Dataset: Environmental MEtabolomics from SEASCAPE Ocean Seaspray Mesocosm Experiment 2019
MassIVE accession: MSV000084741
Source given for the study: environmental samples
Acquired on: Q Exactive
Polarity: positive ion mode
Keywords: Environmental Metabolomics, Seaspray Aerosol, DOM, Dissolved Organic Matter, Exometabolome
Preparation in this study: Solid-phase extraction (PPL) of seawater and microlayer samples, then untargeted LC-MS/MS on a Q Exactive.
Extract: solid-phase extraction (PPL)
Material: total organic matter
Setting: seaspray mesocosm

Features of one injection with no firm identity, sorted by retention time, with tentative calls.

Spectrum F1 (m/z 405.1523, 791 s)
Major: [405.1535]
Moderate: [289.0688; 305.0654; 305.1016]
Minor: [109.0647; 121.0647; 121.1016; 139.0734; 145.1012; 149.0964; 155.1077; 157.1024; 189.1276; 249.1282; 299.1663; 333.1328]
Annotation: C19H26NaO8+; most likely C19H26O8 as [M+Na]+. No structure assigned. Confidence 0.81.
Assigned peaks: 109.0647 = C7H9O+; 121.0647 = C8H9O+; 121.1016 = C9H13+; 139.0734 = C6H12NaO2+; 145.1012 = C11H13+; 149.0964 = C10H13O+; 155.1077 = C9H15O2+; 189.1276 = C13H17O+; 249.1282 = C18H17O+ loss of CH9NaO7; 289.0688 = C13H14NaO6+ loss of C6H12O2; 305.1016 = C16H17O6+ loss of C3H9NaO2; 333.1328 = C18H21O6+ loss of CH5NaO2; 405.1535 = C19H26NaO8+ (precursor)

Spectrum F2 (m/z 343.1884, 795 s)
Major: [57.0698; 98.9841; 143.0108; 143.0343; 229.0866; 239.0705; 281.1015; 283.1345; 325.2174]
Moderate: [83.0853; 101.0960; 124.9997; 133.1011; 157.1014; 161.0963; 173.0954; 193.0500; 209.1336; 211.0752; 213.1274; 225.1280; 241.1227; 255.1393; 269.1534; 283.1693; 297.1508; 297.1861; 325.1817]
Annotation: Best ion formula, uncertain: C14H32O7P+.

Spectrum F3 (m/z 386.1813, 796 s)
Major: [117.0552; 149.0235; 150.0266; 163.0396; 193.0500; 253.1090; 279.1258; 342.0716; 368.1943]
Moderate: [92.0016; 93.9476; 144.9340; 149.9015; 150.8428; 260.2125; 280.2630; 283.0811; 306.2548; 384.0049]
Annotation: Best ion formula, uncertain: C18H28NO8+. A better scan would help confirm this.

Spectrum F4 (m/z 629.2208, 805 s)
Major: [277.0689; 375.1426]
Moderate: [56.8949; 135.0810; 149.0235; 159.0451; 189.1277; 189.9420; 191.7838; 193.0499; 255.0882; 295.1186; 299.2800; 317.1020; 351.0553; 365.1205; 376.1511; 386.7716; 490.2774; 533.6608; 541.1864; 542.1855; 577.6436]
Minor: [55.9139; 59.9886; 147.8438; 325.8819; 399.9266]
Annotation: C30H38NaO13+; most likely C30H38O13 as [M+Na]+. No structure assigned. Confidence 0.80.
Assigned peaks: 135.0810 = C9H11O+; 149.0235 = C8H5O3+; 189.1277 = C13H17O+; 193.0499 = C10H9O4+; 277.0689 = C12H14NaO6+; 295.1186 = C15H19O6+; 317.1020 = C17H17O6+; 351.0553 = C12H15O12+; 365.1205 = C16H22NaO8+; 375.1426 = C18H24NaO7+; 376.1511 = C20H24O7+•

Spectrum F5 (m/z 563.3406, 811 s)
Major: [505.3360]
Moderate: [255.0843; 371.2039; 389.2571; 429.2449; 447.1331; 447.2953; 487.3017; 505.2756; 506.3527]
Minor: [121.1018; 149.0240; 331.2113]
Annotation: C26H52NaO11+; most likely C26H52O11 as [M+Na]+. No structure assigned. Confidence 0.76.
Chance of each structure for C26H52O11 [M+Na]+: CC(O)COC(C)COC(C)COC(C)COC(C)COC(C)COC(C)COC(C)COCC(=O)O (in silico), p=0.09; CC(CO)OCC(C)OCC(C)OCC(C)OCC(C)OCC(C)OCC(C)OCC(C)OCC(=O)O (in silico), p=0.06; not listed, p=0.85
Assigned peaks: 331.2113 = C17H31O6+; 371.2039 = C17H32NaO7+ loss of C9H20O4; 429.2449 = C20H38NaO8+ loss of C6H14O3; 447.2953 = C23H43O8+ loss of C3H9NaO3

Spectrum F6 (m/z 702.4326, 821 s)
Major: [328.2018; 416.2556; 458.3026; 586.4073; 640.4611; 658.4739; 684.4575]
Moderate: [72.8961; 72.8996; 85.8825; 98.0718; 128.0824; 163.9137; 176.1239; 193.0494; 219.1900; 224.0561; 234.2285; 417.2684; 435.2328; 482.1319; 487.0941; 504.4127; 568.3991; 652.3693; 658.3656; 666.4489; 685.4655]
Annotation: Best ion formula, uncertain: C38H60N3O9+. A better scan would help confirm this.

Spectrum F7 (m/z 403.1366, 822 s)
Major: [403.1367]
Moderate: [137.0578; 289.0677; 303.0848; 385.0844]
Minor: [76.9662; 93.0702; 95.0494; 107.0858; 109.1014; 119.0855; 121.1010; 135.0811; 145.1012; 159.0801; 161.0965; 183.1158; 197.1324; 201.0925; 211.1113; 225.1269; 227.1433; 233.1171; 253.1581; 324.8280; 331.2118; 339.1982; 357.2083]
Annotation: C19H24NaO8+; most likely C19H24O8 as [M+Na]+. No structure assigned. Confidence 0.70.
Chance of each structure for C19H24O8 [M+Na]+: Paecilomycin A, COc1cc(O)c2c(c1)C1OC1CC(O)C(O)C(O)C=CCC(C)OC2=O, p=0.20; not listed, p=0.80
Assigned peaks: 93.0702 = C7H9+; 95.0494 = C6H7O+; 107.0858 = C8H11+; 109.1014 = C8H13+; 119.0855 = C9H11+; 121.1010 = C9H13+; 135.0811 = C9H11O+; 137.0578 = C6H10NaO2+; 145.1012 = C11H13+; 159.0801 = C11H11O+; 161.0965 = C11H13O+; 197.1324 = C15H17+; 211.1113 = C15H15O+ loss of C4H9NaO7; 225.1269 = C16H17O+ loss of C3H7NaO7; 227.1433 = C16H19O+ loss of C3H5NaO7; 233.1171 = C14H17O3+ loss of C5H7NaO5; 289.0677 = C13H14NaO6+ loss of C6H10O2; 303.0848 = C14H16NaO6+ loss of C5H8O2; 403.1367 = C19H24NaO8+ (precursor)

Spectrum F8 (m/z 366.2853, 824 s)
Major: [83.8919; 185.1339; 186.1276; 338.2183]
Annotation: Best ion formula, uncertain: C18H40NO6+. A better scan would help confirm this.

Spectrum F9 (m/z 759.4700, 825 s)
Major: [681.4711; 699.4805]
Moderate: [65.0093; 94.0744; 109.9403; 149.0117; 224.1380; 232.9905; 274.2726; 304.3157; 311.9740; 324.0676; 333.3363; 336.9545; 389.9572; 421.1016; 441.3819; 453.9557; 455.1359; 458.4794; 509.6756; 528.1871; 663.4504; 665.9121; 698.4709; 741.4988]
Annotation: Best ion formula, uncertain: C42H65N2O10+. The selected precursor is its M+2 isotope peak.

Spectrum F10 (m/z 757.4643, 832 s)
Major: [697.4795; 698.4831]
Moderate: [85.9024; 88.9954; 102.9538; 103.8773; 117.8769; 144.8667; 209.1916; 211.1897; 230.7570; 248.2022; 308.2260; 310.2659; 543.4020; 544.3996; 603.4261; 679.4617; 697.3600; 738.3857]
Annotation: Best ion formula, uncertain: C42H65N2O10+. A better scan would help confirm this.

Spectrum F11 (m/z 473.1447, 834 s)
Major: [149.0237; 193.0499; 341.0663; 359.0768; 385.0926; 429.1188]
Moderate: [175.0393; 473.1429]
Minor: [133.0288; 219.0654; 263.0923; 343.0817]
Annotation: [M+H]+ of C24H24O10; a weak lead is O=C1OCCOCCOC(=O)c2cccc(c2)C(=O)OCCOCCOC(=O)c2cccc1c2 or something close to it. Class: Carboxylic acids and derivatives. Confidence 0.52.
Chance of each structure for C24H24O10 [M+H]+: O=C1OCCOCCOC(=O)c2ccc(cc2)C(=O)OCCOCCOC(=O)c2ccc1cc2, p=0.30; O=C1OCCOCCOC(=O)c2cccc(c2)C(=O)OCCOCCOC(=O)c2cccc1c2, p=0.10; O=C1OCCOCCOC(=O)c2ccccc2C(=O)OCCOCCOC(=O)c2ccccc21, p=0.05; not listed, p=0.55
Assigned peaks: 133.0288 = C8H5O2+; 149.0237 = C8H5O3+; 175.0393 = C10H7O3+; 193.0499 = C10H9O4+; 219.0654 = C12H11O4+; 263.0923 = C14H15O5+; 341.0663 = C18H13O7+ loss of C6H12O3; 359.0768 = C18H15O8+ loss of C6H10O2; 385.0926 = C20H17O8+ loss of C4H8O2; 429.1188 = C22H21O9+ loss of C2H4O; 473.1429 = C24H25O10+ (precursor)

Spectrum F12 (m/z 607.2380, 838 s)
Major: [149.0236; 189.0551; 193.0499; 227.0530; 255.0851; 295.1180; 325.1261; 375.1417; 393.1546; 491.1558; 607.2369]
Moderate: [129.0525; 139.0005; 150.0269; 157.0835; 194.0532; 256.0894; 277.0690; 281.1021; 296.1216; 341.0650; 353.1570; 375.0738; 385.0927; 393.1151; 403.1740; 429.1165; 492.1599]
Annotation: Best ion formula, uncertain: C28H40NaO13+. A better scan would help confirm this. Confidence 0.68.
Assigned peaks: 129.0525 = C4H10NaO3+; 139.0005 = C4H4NaO4+; 149.0236 = C8H5O3+; 157.0835 = C6H14NaO3+; 189.0551 = C11H9O3+; 193.0499 = C10H9O4+; 227.0530 = C8H12NaO6+; 277.0690 = C12H14NaO6+; 281.1021 = C14H17O6+; 295.1180 = C15H19O6+; 325.1261 = C14H22NaO7+; 353.1570 = C16H26NaO7+; 375.1417 = C18H24NaO7+; 393.1151 = C17H22NaO9+; 393.1546 = C20H25O8+; 429.1165 = C20H22NaO9+ loss of C8H18O4; 607.2369 = C28H40NaO13+ (precursor)

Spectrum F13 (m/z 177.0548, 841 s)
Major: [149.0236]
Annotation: Tentatively Monoethyl phthalate, CCOC(=O)c1ccccc1C(=O)O (C10H10O4, [M+H-H2O]+). Confidence 0.63.
Chance of each structure for C10H10O4 [M+H-H2O]+: Monoethyl phthalate, CCOC(=O)c1ccccc1C(=O)O, p=0.63; not listed, p=0.37
Assigned peaks: 149.0236 = C8H5O3+ loss of C2H4

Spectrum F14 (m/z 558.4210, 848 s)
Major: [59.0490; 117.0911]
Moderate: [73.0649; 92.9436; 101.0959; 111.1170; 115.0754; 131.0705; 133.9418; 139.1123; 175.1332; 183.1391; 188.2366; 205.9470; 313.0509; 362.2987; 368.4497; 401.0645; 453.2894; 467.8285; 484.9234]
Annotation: [M+NH4]+ of C27H56O10, probably PPG (9), CC(O)COC(C)COC(C)COC(C)COC(C)COC(C)COC(C)COC(C)COC(C)CO. Class: Organooxygen compounds. Confidence 0.72.
Chance of each structure for C27H56O10 [M+NH4]+: PPG (9), CC(O)COC(C)COC(C)COC(C)COC(C)COC(C)COC(C)COC(C)COC(C)CO, p=0.72; not listed, p=0.28
Assigned peaks: 59.0490 = C3H7O+; 73.0649 = C4H9O+; 101.0959 = C6H13O+; 111.1170 = C8H15+; 115.0754 = C6H11O2+; 117.0911 = C6H13O2+; 131.0705 = C6H11O3+; 139.1123 = C9H15O+; 175.1332 = C9H19O3+

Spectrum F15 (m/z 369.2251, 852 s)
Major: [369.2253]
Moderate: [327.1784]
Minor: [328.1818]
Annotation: C18H34NaO6+; most likely C18H34O6 as [M+Na]+. No structure assigned. Confidence 0.79.
Assigned peaks: 327.1784 = C15H28NaO6+ loss of C3H6; 369.2253 = C18H34NaO6+ (precursor)

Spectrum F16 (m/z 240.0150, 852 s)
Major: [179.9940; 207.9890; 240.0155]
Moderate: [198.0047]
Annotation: [M+H]+ of C10H9NO2S2, probably methyl 2-(1,3-benzothiazol-2-ylsulfanyl)acetate, COC(=O)CSc1nc2ccccc2s1. Class: Benzothiazoles. Confidence 0.80.
Chance of each structure for C10H9NO2S2 [M+H]+: methyl 2-(1,3-benzothiazol-2-ylsulfanyl)acetate, COC(=O)CSc1nc2ccccc2s1, p=0.80; not listed, p=0.20
Assigned peaks: 179.9940 = C8H6NS2+ (*CSc1nc2ccccc2s1); 198.0047 = C8H8NOS2+ loss of C2H2O; 207.9890 = C9H6NOS2+ loss of CH4O; 240.0155 = C10H10NO2S2+ (precursor)

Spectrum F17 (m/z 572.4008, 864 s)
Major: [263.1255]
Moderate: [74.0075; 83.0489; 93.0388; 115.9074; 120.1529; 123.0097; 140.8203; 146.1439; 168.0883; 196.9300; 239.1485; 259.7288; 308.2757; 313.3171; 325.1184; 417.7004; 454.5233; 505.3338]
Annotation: The ion is C27H58NO11+. A better scan would help confirm this.

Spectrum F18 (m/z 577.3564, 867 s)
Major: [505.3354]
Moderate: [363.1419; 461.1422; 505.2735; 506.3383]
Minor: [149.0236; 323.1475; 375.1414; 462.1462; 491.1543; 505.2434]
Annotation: C27H54NaO11+; most likely C27H54O11 as [M+Na]+. No structure assigned. A better scan would help confirm this. Confidence 0.79.
Chance of each structure for C27H54O11 [M+Na]+: CC(O)COC(C)COC(C)COC(C)COC(C)COC(C)COC(C)COC(C)COCCC(=O)O, p=0.23; CCCCCCCCOCCOCCOCCOCCOCCOCCOCCOCCOCCC(=O)O, p=0.22; not listed, p=0.55
Assigned peaks: 505.3354 = C24H50NaO9+ loss of C3H4O2

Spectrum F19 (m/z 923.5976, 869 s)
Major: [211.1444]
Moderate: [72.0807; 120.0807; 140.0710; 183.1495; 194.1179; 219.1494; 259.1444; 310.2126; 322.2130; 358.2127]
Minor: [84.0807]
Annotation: Fragments with one fitting formula: 140.0710 C7H10NO2+, 120.0807 C8H10N+, 72.0807 C4H10N+. Formula: undetermined. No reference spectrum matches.
